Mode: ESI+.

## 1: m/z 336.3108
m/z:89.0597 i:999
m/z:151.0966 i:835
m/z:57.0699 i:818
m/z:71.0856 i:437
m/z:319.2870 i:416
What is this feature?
Likely Triethylene Glycol Monododecyl Ether, CCCCCCCCCCCCOCCOCCOCCO or a close isomer (C18H38O4, [M+NH4]+). Likely class: Organooxygen compounds. Estimated probability 0.77.
Structure candidates for C18H38O4 [M+NH4]+, most likely first: 77% Triethylene Glycol Monododecyl Ether, CCCCCCCCCCCCOCCOCCOCCO | 3% 2-[2-[2-(10-methylundecoxy)ethoxy]ethoxy]ethanol, CC(C)CCCCCCCCCOCCOCCOCCO | 20% something else

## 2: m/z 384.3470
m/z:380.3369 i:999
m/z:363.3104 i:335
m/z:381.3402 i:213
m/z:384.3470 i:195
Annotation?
Composition C23H46NO3+; not identified further. A better scan would help confirm this. Some main peaks are unassigned, so the spectrum may be mixed.

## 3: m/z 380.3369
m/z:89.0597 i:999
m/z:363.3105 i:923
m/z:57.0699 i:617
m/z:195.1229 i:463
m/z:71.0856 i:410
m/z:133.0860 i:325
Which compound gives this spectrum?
Precursor loses NH3 to 363.3105. Likely 3,6,9,12-Tetraoxatetracosan-1-ol, CCCCCCCCCCCCOCCOCCOCCOCCO or a close isomer (C20H42O5, [M+NH4]+). Likely class: Organooxygen compounds. Estimated probability 0.77.
Structure candidates for C20H42O5 [M+NH4]+, most likely first: 77% 3,6,9,12-Tetraoxatetracosan-1-ol, CCCCCCCCCCCCOCCOCCOCCOCCO | 5% 2-[2-[2-[2-(5-methylundecoxy)ethoxy]ethoxy]ethoxy]ethanol, CCCCCCC(C)CCCCOCCOCCOCCOCCO | 18% something else
